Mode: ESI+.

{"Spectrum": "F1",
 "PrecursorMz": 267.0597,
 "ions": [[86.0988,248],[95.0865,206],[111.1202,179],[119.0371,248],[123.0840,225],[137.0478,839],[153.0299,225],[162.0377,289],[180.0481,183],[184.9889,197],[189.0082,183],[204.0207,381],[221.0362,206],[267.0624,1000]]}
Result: Not annotated. RT = 0.6 min

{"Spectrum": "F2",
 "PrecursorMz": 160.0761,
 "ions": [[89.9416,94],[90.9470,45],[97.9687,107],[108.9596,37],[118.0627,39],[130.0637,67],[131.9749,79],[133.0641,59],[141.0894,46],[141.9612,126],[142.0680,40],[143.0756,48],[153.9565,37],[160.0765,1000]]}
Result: Tentative composition C10H10NO+. RT = 0.7 min

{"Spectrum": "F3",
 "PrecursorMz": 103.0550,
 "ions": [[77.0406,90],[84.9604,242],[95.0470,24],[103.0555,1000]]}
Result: Tentative composition C8H7+. Possibly formed in the source. RT = 1.2 min

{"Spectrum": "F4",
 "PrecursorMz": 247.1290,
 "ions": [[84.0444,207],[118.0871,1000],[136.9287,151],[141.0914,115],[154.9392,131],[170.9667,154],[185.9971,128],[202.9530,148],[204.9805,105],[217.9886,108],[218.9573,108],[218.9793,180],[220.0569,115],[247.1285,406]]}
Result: C10H19N2O5+; most likely C10H18N2O5 as [M+H]+. No structure assigned. This scan alone may not settle the call. (p = 0.75). RT = 1.2 min.
Structure candidates for C10H18N2O5 [M+H]+, most likely first: gamma-glutamylvaline, CC(C)C(NC(=O)CCC(N)C(=O)O)C(=O)O (0.29) | 2-amino-5-[[(1S)-1-carboxybutyl]amino]-5-oxopentanoic acid, CCCC(NC(=O)CCC(N)C(=O)O)C(=O)O (0.13) | not listed (0.58)
Fragment ions: 247.1285 C10H19N2O5+ precursor | 141.0914 C8H13O2+ | 118.0871 C5H12NO2+ | 84.0444 C4H6NO+

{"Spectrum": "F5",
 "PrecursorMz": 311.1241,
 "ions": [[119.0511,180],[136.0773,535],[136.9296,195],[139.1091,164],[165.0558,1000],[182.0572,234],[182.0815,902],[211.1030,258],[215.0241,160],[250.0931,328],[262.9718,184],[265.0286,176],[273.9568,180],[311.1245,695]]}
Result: [M+H]+ of C14H18N2O6; probably Glutamyltyrosine, NC(CCC(=O)NC(Cc1ccc(O)cc1)C(=O)O)C(=O)O or a near isomer. Likely class: Carboxylic acids and derivatives. (p = 0.74). RT = 2.1 min.
Structure candidates for C14H18N2O6 [M+H]+, most likely first: Glutamyltyrosine, NC(CCC(=O)NC(Cc1ccc(O)cc1)C(=O)O)C(=O)O (0.45) | alpha-Glutamyl-Tyrosine, NC(CCC(=O)O)C(=O)NC(Cc1ccc(O)cc1)C(=O)O (0.11) | not listed (0.44)
Fragment ions: 311.1245 C14H19N2O6+ precursor | 182.0815 C9H12NO3+ | 165.0558 C9H9O3+ | 136.0773 C8H10NO+ | 119.0511 C8H7O+

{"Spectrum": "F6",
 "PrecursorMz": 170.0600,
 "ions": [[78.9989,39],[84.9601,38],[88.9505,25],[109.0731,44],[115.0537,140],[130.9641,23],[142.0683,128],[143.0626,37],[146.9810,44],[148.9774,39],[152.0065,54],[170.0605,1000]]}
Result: Tentative composition C11H8NO+. RT = 2.9 min

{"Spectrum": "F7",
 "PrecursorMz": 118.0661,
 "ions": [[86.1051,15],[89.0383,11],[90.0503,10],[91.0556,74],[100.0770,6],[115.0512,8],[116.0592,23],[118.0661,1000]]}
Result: Ion formula C8H8N+; adduct and structure open. This scan alone may not settle the call. (p = 0.98). RT = 2.9 min.
Fragment ions: 118.0661 C8H8N+ precursor | 91.0556 C7H7+ | 89.0383 C7H5+

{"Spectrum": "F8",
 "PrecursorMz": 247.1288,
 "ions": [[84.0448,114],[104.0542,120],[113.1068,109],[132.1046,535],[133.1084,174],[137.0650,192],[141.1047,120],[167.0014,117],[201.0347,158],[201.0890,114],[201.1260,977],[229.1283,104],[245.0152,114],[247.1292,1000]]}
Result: C10H19N2O5+; most likely C10H18N2O5 as [M+H]+. No structure assigned. RT = 3.0 min

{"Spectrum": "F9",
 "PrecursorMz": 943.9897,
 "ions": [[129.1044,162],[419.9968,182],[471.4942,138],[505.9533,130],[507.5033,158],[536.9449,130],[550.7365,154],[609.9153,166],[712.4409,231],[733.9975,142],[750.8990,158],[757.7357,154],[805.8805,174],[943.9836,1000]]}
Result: Fragments with one fitting formula: 129.1044 C6H13N2O+. RT = 3.1 min

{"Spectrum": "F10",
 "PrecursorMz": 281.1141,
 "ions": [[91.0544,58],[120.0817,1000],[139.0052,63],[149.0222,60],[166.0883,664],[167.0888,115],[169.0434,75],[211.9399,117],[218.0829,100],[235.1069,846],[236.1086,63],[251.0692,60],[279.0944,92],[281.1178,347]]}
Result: [M+H]+ of C13H16N2O5; probably Asp-Phe, NC(CC(=O)O)C(=O)NC(Cc1ccccc1)C(=O)O or a near isomer. (p = 0.79). RT = 3.1 min.
Structure candidates for C13H16N2O5 [M+H]+, most likely first: beta-aspartyl-phenylalanine, NC(CC(=O)NC(Cc1ccccc1)C(=O)O)C(=O)O (0.30) | Asp-Phe, NC(CC(=O)O)C(=O)NC(Cc1ccccc1)C(=O)O (0.15) | not listed (0.55)
Fragment ions: 281.1178 C13H17N2O5+ precursor | 251.0692 C11H11N2O5+ | 235.1069 C12H15N2O3+ | 218.0829 C12H12NO3+ | 166.0883 C9H12NO2+ | 120.0817 C8H10N+ | 91.0544 C7H7+

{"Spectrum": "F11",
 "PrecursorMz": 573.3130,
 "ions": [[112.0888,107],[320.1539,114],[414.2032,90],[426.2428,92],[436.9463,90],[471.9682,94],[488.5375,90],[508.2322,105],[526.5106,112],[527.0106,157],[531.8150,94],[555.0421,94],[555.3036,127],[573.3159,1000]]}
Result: Tentative composition C27H41N8O6+. This scan alone may not settle the call. RT = 3.5 min

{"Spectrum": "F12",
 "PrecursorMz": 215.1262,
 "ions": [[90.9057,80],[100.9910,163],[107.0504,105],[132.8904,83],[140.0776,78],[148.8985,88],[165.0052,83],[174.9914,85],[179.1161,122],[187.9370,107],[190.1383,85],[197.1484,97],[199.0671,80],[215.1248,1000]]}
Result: Unassigned. RT = 3.7 min

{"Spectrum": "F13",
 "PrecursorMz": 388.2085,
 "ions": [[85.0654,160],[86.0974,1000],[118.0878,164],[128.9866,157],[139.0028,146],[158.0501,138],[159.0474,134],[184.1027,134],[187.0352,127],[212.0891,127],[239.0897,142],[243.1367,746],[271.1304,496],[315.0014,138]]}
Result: Ion formula C17H30N3O7+; adduct and structure open. This scan alone may not settle the call. (p = 0.90). RT = 4.2 min.
Fragment ions: 271.1304 C12H19N2O5+ | 243.1367 C11H19N2O4+ | 239.0897 C7H15N2O7+ | 212.0891 C5H14N3O6+ | 187.0352 C6H7N2O5+ | 118.0878 C5H12NO2+ | 86.0974 C5H12N+ | 85.0654 C5H9O+

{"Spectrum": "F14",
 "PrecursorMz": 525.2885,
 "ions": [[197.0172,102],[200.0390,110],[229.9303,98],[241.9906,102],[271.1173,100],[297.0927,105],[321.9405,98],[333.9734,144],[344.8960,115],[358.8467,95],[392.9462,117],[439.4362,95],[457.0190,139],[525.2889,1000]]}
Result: Tentative composition C22H46NaO12+. Another ion of the same compound would help confirm this. RT = 4.2 min

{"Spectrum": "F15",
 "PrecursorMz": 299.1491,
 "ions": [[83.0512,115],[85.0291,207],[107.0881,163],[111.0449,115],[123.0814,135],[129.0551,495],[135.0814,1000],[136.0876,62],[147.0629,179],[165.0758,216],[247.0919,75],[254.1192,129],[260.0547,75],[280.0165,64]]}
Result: Tentative composition C15H23O6+. (p = 0.59). RT = 4.4 min.
Fragment ions: 165.0758 C6H13O5+ | 135.0814 C9H11O+ | 129.0551 C6H9O3+ | 123.0814 C8H11O+ | 111.0449 C6H7O2+ | 85.0291 C4H5O2+

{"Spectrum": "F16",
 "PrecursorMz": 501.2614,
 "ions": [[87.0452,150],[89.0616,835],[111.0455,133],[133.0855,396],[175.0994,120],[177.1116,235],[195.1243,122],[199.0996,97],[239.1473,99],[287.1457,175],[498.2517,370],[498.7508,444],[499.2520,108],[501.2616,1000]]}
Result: Fragments with one fitting formula: 89.0616 C4H9O2+, 87.0452 C4H7O2+. RT = 4.7 min

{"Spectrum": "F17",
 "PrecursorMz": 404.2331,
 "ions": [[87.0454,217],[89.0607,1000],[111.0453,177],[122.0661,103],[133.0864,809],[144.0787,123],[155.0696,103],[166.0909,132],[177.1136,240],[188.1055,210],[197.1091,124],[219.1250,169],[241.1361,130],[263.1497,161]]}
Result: Fragments with one fitting formula: 89.0607 C4H9O2+, 87.0454 C4H7O2+. RT = 4.7 min

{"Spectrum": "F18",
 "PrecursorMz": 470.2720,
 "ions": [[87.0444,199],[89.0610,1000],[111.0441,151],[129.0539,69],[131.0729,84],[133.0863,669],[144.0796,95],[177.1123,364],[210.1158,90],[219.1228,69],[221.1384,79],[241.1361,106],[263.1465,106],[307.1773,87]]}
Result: Fragments with one fitting formula: 89.0610 C4H9O2+, 87.0444 C4H7O2+. RT = 4.9 min

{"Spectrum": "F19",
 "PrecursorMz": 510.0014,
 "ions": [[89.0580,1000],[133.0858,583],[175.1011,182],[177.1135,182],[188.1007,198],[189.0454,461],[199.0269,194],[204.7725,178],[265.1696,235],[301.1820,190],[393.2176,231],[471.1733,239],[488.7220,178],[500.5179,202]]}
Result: Not annotated. RT = 5.7 min

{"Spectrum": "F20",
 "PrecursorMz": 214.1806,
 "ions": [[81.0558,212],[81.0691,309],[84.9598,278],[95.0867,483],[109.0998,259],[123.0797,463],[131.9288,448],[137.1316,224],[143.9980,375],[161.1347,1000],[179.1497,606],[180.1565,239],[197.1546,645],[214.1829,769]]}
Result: Ion formula C12H24NO2+; adduct and structure open. Much of the strong signal is not assigned to this ion. RT = 5.9 min

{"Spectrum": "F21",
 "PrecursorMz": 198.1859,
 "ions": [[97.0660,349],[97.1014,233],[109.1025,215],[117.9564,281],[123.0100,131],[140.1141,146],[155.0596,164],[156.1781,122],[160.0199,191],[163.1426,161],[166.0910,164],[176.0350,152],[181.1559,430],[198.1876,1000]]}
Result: Tentative composition C12H24NO+. Possibly formed in the source. RT = 5.9 min

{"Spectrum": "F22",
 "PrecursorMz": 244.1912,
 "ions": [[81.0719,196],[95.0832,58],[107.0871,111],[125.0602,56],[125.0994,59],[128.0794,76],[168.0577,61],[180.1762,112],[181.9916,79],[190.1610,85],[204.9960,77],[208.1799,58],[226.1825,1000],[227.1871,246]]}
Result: C13H26NO3+; most likely C13H25NO3 as [M+H]+. No structure assigned. (p = 0.76). RT = 5.9 min.
Fragment ions: 226.1825 C13H24NO2+ | 190.1610 C13H20N+ | 180.1762 C12H22N+ | 125.0602 C7H9O2+ | 107.0871 C8H11+

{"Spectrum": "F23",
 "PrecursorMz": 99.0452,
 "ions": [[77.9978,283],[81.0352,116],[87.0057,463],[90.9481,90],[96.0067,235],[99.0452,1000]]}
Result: Tentative composition C5H7O2+. Possibly formed in the source. RT = 6.0 min

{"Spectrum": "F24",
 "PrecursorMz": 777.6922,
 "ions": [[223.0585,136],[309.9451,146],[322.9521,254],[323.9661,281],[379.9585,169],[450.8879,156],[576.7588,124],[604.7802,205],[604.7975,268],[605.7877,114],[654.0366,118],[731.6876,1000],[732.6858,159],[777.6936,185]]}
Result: Losses from the precursor: CH2O2 to 731.6876. RT = 6.1 min

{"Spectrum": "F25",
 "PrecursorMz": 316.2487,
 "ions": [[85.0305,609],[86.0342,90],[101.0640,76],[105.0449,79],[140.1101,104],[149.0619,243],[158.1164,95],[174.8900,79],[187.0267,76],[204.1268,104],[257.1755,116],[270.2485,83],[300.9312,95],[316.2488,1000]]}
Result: Tentative composition C17H34NO4+. RT = 6.3 min

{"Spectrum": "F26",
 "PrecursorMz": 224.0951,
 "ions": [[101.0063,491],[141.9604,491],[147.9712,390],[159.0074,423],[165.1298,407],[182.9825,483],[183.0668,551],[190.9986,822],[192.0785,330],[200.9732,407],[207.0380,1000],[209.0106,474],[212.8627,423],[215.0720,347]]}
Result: Unassigned. RT = 6.3 min

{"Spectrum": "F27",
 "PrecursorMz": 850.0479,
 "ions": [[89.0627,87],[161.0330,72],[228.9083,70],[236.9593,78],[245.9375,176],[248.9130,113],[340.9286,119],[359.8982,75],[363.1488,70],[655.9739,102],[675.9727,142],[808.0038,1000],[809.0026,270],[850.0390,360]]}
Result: Losses from the precursor: C3H6 to 808.0038. RT = 6.4 min

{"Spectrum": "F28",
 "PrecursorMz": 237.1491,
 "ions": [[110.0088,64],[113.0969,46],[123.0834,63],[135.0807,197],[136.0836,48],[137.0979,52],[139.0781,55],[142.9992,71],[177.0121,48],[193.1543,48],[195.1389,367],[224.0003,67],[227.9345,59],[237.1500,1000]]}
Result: Ion formula C14H21O3+; adduct and structure open. RT = 6.8 min

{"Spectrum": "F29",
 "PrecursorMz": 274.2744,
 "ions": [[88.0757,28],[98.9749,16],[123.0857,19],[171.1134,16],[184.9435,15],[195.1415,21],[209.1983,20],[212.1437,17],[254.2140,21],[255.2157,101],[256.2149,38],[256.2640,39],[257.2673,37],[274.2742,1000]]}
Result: Tentative composition C16H36NO2+. RT = 6.8 min

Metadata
Sample origin: Mus musculus
Instrument: maXis 4G
Run details: material: peripheral blood plasma; extract: methanol; setting: germ-free; dose: undiluted
Title: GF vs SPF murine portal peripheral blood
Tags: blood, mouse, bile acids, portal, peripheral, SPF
